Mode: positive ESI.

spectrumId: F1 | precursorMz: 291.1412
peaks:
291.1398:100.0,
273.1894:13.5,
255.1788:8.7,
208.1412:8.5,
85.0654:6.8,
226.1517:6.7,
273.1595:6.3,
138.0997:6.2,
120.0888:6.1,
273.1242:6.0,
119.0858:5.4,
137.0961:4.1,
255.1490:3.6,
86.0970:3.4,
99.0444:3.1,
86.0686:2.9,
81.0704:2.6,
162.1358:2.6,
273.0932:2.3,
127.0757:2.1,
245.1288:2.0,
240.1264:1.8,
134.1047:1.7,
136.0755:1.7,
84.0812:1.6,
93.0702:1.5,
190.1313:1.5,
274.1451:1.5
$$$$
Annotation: Small ions: 137.0961 C9H13O+, 136.0755 C8H10NO+, 127.0757 C7H11O2+, 119.0858 C9H11+, 99.0444 C5H7O2+, 93.0702 C7H9+, 86.0970 C5H12N+, 85.0654 C5H9O+, 84.0812 C5H10N+, 81.0704 C6H9+. Often a marker: 86.0970 (leucine or isoleucine immonium); isomers are possible. Eluted at 140 s.

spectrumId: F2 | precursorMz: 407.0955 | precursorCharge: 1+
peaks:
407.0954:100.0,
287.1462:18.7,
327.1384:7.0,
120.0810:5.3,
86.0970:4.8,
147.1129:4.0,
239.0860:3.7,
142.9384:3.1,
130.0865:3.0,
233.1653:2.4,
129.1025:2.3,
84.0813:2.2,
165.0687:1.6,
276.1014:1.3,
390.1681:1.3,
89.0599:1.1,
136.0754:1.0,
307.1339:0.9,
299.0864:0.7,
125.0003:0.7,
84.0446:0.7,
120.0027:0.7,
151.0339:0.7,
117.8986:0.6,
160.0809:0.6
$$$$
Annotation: Small ions: 147.1129 C6H15N2O2+, 130.0865 C6H12NO2+, 129.1025 C6H13N2O+, 120.0810 C8H10N+, 89.0599 C4H9O2+, 86.0970 C5H12N+, 84.0813 C5H10N+. Often a marker: 120.0810 (phenylalanine immonium), 86.0970 (leucine or isoleucine immonium); isomers are possible. Eluted at 145 s.

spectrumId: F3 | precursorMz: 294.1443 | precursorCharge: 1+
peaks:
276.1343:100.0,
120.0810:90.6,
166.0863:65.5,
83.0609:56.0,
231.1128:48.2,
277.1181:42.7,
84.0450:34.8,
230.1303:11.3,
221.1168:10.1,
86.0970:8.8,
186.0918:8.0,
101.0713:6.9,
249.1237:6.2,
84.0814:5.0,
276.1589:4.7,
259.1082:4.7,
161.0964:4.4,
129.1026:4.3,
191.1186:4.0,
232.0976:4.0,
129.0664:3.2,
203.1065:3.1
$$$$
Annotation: [M+H]+ of C14H19N3O4; a weak lead is Gln-Phe, NC(=O)CCC(N)C(=O)NC(Cc1ccccc1)C(=O)O or something close to it. Class: Carboxylic acids and derivatives. Estimated probability 0.68. Eluted at 145 s.
Annotated peaks: 277.1181 C14H17N2O4+ (NH3 lost); 276.1343 C14H18N3O3+ (H2O lost); 259.1082 C14H15N2O3+ (H2O + NH3 lost); 249.1237 C13H17N2O3+ (CH3NO lost); 231.1128 C13H15N2O2+ (CH5NO2 lost); 230.1303 C13H16N3O+ (CH2O2 + H2O lost); 191.1186 C11H15N2O+; 186.0918 C12H12NO+; 166.0863 C9H12NO2+; 161.0964 C11H13O+; 129.1026 C6H13N2O+; 120.0810 C8H10N+; 101.0713 C4H9N2O+; 86.0970 C5H12N+; 84.0814 C5H10N+; 84.0450 C4H6NO+; 83.0609 C4H7N2+
Candidates for C14H19N3O4 [M+H]+, with the chance of each: 68% Gln-Phe, NC(=O)CCC(N)C(=O)NC(Cc1ccccc1)C(=O)O; 32% not listed

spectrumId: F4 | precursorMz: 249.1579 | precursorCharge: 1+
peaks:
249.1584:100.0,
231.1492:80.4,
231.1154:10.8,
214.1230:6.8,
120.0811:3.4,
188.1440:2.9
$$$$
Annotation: Tentative composition C12H22N2NaO2+. This ion alone may not settle the call. Eluted at 146 s.

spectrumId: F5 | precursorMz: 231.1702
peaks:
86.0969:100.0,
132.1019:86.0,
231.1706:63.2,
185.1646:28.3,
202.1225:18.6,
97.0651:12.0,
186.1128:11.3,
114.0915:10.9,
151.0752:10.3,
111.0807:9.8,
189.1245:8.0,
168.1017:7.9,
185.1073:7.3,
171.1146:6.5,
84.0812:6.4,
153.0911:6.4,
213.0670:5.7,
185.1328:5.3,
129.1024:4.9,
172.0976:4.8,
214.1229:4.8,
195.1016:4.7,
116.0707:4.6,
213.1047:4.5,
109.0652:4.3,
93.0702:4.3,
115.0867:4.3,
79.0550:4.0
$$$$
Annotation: [M+H]+ of C11H22N2O3; a weak lead is H-Ile-Val-OH, CCC(C)C(N)C(=O)NC(C(=O)O)C(C)C or something close to it. Class: Carboxylic acids and derivatives. Estimated probability 0.51. Eluted at 155 s.
Annotated peaks: 231.1706 C11H23N2O3+ precursor; 189.1245 C8H17N2O3+ (C3H6 lost); 186.1128 C9H16NO3+ (C2H7N lost); 185.1646 C10H21N2O+ (CH2O2 lost); 172.0976 C8H14NO3+ (C3H9N lost); 168.1017 C9H14NO2+ (C2H9NO lost); 153.0911 C9H13O2+ (C2H10N2O lost); 132.1019 C6H14NO2+ (C5H9NO lost); 129.1024 C6H13N2O+; 116.0707 C5H10NO2+; 115.0867 C5H11N2O+; 114.0915 C6H12NO+; 111.0807 C7H11O+; 109.0652 C7H9O+; 97.0651 C6H9O+; 93.0702 C7H9+; 86.0969 C5H12N+; 84.0812 C5H10N+; 79.0550 C6H7+

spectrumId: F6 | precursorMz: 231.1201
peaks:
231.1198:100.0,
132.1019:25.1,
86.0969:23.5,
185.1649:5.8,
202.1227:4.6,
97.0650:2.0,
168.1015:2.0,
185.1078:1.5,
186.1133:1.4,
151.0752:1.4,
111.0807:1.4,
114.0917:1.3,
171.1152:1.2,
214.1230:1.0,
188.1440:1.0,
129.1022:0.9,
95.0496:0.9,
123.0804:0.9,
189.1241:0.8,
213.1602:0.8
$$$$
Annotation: Unassigned. Eluted at 157 s.

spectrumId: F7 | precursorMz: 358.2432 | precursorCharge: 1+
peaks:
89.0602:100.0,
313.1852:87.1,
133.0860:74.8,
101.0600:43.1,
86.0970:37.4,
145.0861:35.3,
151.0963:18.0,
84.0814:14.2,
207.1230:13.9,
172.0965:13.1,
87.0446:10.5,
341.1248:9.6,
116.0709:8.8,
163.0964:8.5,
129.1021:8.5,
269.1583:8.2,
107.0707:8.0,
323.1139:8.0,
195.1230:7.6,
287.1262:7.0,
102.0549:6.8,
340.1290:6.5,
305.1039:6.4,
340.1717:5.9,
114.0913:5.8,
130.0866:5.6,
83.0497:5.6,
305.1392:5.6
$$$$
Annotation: Tentative composition C15H36NO8+. Estimated probability 0.85. Eluted at 158 s.
Annotated peaks: 195.1230 C8H19O5+; 172.0965 C8H14NO3+; 163.0964 C7H15O4+; 151.0963 C6H15O4+; 145.0861 C7H13O3+; 133.0860 C6H13O3+; 107.0707 C4H11O3+; 101.0600 C5H9O2+; 89.0602 C4H9O2+; 87.0446 C4H7O2+; 83.0497 C5H7O+

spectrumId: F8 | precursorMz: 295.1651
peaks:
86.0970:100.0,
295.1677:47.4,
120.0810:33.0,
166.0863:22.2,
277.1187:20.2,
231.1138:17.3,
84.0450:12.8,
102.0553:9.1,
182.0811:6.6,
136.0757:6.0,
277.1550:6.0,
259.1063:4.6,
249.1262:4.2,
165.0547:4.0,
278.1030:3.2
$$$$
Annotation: [M+H]+ of C15H22N2O4; a weak lead is H-Leu-Tyr-OH, CC(C)CC(N)C(=O)NC(Cc1ccc(O)cc1)C(=O)O or something close to it. Class: Carboxylic acids and derivatives. Estimated probability 0.54. Eluted at 159 s.
Annotated peaks: 295.1677 C15H23N2O4+ precursor; 277.1550 C15H21N2O3+ (H2O lost); 231.1138 C13H15N2O2+ (C2H8O2 lost); 182.0811 C9H12NO3+; 166.0863 C9H12NO2+; 165.0547 C9H9O3+; 136.0757 C8H10NO+; 120.0810 C8H10N+; 102.0553 C4H8NO2+; 86.0970 C5H12N+; 84.0450 C4H6NO+
Candidates for C15H22N2O4 [M+H]+, with the chance of each: 54% H-Leu-Tyr-OH, CC(C)CC(N)C(=O)NC(Cc1ccc(O)cc1)C(=O)O; 11% Ile-Tyr, CCC(C)C(N)C(=O)NC(Cc1ccc(O)cc1)C(=O)O; 35% not listed

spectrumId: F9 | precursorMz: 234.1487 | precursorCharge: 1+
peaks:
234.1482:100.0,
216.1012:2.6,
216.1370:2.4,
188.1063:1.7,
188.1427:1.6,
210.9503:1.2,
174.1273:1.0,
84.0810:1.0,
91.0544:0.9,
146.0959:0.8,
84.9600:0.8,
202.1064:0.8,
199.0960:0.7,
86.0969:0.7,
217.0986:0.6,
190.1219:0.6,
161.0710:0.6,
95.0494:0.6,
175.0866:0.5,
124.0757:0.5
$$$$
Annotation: Ion formula C14H20NO2+; adduct and structure open. Eluted at 160 s.

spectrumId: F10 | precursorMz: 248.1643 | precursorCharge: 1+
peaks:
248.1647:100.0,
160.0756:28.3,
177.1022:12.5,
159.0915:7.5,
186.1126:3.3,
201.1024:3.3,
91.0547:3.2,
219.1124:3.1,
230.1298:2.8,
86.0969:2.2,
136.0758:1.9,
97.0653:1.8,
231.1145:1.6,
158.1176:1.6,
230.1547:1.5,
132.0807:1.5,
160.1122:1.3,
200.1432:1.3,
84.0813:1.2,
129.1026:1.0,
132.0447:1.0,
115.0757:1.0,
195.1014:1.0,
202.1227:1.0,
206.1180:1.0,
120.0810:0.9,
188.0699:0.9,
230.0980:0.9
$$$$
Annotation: Tentative composition C15H22NO2+. Estimated probability 0.82. Eluted at 162 s.
Annotated peaks: 248.1647 C15H22NO2+ precursor; 230.1547 C15H20NO+ (H2O lost); 200.1432 C14H18N+ (CH4O2 lost); 160.1122 C11H14N+ (C4H8O2 lost); 160.0756 C10H10NO+ (C5H12O lost); 158.1176 C8H16NO2+ (C7H6 lost); 136.0758 C8H10NO+; 132.0807 C9H10N+; 97.0653 C6H9O+; 91.0547 C7H7+; 86.0969 C5H12N+; 84.0813 C5H10N+

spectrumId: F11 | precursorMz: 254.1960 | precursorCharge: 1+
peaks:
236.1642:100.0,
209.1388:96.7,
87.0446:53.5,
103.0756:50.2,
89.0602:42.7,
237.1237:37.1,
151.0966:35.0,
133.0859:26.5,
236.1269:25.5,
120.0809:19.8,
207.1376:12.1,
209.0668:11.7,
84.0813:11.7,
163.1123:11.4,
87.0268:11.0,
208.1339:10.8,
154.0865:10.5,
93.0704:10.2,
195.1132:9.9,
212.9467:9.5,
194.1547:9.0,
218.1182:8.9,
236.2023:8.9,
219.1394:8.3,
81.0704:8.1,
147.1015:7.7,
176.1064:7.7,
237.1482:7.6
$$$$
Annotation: C11H28NO5+; most likely C11H24O5 as [M+NH4]+. No structure assigned. This scan alone may not settle the call. Estimated probability 0.81. Eluted at 163 s.
Annotated peaks: 209.1388 C9H21O5+ (C2H7N lost); 151.0966 C6H15O4+; 133.0859 C6H13O3+; 103.0756 C5H11O2+; 93.0704 C7H9+; 89.0602 C4H9O2+; 87.0446 C4H7O2+; 81.0704 C6H9+

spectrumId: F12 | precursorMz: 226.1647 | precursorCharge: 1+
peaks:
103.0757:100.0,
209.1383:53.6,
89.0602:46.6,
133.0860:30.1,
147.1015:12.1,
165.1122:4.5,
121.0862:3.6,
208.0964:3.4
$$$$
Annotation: [M+NH4]+ of C9H20O5, probably COCCOCCOCCOCCO. Class: Organooxygen compounds. Estimated probability 0.81. Eluted at 163 s.
Annotated peaks: 209.1383 C9H21O5+ (NH3 lost); 165.1122 C7H17O4+ (C2H7NO lost); 147.1015 C7H15O3+ from *CCOCCOCCOC; 133.0860 C6H13O3+ (C3H11NO2 lost); 103.0757 C5H11O2+ from *CCOCCOC; 89.0602 C4H9O2+
Candidates for C9H20O5 [M+NH4]+, with the chance of each: 81% COCCOCCOCCOCCO; 19% not listed

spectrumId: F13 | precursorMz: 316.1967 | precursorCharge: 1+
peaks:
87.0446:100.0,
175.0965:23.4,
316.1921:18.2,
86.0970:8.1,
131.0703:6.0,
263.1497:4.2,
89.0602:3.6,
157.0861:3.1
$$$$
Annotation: Tentative composition C12H30NO8+. Estimated probability 0.66. Eluted at 164 s.
Annotated peaks: 263.1497 C12H23O6+ (2 H2O + NH3 lost); 131.0703 C6H11O3+; 87.0446 C4H7O2+

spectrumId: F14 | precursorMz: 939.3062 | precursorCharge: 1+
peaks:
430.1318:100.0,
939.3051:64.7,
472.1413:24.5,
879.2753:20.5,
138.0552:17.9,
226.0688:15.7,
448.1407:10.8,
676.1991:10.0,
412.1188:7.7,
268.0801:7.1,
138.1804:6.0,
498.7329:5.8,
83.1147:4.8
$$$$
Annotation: Tentative composition C36H56N2NaO25+. This ion alone may not settle the call. Estimated probability 0.66. Eluted at 166 s.
Annotated peaks: 939.3051 C36H56N2NaO25+ precursor; 879.2753 C35H52NaO24+ (CH4N2O lost); 676.1991 C27H36N2O18+•; 448.1407 C25H22NO7+; 412.1188 C25H18NO5+; 268.0801 C10H15NNaO6+; 226.0688 C8H13NNaO5+; 138.0552 C7H8NO2+

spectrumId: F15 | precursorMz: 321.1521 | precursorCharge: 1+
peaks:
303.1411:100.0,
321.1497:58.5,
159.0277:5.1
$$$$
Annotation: No annotation. Eluted at 167 s.

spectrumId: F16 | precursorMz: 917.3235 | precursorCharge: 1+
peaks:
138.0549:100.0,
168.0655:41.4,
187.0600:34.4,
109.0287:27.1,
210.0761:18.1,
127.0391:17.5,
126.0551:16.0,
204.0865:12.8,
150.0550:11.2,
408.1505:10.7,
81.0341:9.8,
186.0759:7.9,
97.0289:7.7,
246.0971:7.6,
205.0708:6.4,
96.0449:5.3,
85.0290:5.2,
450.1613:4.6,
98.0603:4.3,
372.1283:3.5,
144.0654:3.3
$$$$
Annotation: Tentative composition C36H57N2O25+. Estimated probability 0.71. Eluted at 169 s.
Annotated peaks: 450.1613 C18H28NO12+; 408.1505 C16H26NO11+; 246.0971 C10H16NO6+; 210.0761 C10H12NO4+; 205.0708 C8H13O6+; 204.0865 C8H14NO5+; 187.0600 C8H11O5+; 186.0759 C8H12NO4+; 168.0655 C8H10NO3+; 150.0550 C8H8NO2+; 138.0549 C7H8NO2+; 127.0391 C6H7O3+; 126.0551 C6H8NO2+; 109.0287 C6H5O2+; 98.0603 C5H8NO+; 97.0289 C5H5O2+; 96.0449 C5H6NO+; 85.0290 C4H5O2+; 81.0341 C5H5O+

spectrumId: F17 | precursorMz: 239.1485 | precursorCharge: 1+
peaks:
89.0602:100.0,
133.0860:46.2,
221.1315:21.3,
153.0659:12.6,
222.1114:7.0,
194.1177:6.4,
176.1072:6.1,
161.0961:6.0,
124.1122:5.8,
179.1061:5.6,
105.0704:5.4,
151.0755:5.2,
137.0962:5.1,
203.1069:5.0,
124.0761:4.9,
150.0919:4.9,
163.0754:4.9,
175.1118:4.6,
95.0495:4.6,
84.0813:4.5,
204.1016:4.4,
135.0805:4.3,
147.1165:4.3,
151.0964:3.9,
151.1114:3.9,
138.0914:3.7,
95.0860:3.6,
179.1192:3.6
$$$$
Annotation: Tentative formulas, best first: C10H23O6+ (score 0.56, explains 42%). Top candidate: [M+H]+ of C10H22O6. Under C10H23O6+: assigned ions: 151.0755 C9H11O2+, 137.0962 C9H13O+, 135.0805 C9H11O+, 133.0860 C6H13O3+, 105.0704 C8H9+, 95.0495 C6H7O+, 89.0602 C4H9O2+. Eluted at 170 s.

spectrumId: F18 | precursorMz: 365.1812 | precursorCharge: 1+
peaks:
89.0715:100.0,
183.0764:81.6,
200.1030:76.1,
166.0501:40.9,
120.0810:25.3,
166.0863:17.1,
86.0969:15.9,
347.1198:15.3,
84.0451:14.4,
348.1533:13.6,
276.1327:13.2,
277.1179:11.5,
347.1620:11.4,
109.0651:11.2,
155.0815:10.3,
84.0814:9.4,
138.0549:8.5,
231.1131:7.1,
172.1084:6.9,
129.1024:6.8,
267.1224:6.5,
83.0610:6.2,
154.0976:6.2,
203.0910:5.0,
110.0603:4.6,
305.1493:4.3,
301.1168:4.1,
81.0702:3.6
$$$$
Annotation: [M+H]+ of C17H24N4O5; probably Ala-Gln-Phe, CC(N)C(=O)NC(CCC(N)=O)C(=O)NC(Cc1ccccc1)C(=O)O or a near isomer. Estimated probability 0.71. Eluted at 171 s.
Annotated peaks: 305.1493 C16H21N2O4+ (CH4N2O lost); 267.1224 C14H19O5+ (C3H6N4 lost); 231.1131 C13H15N2O2+; 203.0910 C9H15O5+; 200.1030 C8H14N3O3+; 183.0764 C8H11N2O3+; 172.1084 C7H14N3O2+; 166.0863 C9H12NO2+; 166.0501 C8H8NO3+; 155.0815 C7H11N2O2+; 154.0976 C7H12N3O+; 138.0549 C7H8NO2+; 129.1024 C6H13N2O+; 120.0810 C8H10N+; 110.0603 C6H8NO+; 109.0651 C7H9O+; 89.0715 C3H9N2O+; 86.0969 C5H12N+; 84.0814 C5H10N+; 84.0451 C4H6NO+; 83.0610 C4H7N2+
Candidates for C17H24N4O5 [M+H]+, with the chance of each: 71% Ala-Gln-Phe, CC(N)C(=O)NC(CCC(N)=O)C(=O)NC(Cc1ccccc1)C(=O)O; 29% not listed

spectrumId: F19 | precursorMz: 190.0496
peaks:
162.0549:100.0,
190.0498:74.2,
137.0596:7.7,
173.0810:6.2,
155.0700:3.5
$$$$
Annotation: [M+H]+ of C10H7NO3; best candidate, uncertain: Kynurenic acid, O=C(O)c1cc(=O)c2ccccc2[nH]1. Estimated probability 0.63. Eluted at 172 s.
Annotated peaks: 190.0498 C10H8NO3+ precursor; 162.0549 C9H8NO2+ (CO lost)
Candidates for C10H7NO3 [M+H]+, with the chance of each: 63% Kynurenic acid, O=C(O)c1cc(=O)c2ccccc2[nH]1; 6% 8-hydroxy-2-quinolinecarboxylic acid, O=C(O)c1ccc2cccc(O)c2n1; 31% not listed

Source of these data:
Source given for the study: environmental samples
Acquired on: Q Exactive
Preparation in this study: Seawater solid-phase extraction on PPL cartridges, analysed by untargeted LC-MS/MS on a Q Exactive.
Material: coastal sea water DOM
Extract: PPL solid-phase extraction
Data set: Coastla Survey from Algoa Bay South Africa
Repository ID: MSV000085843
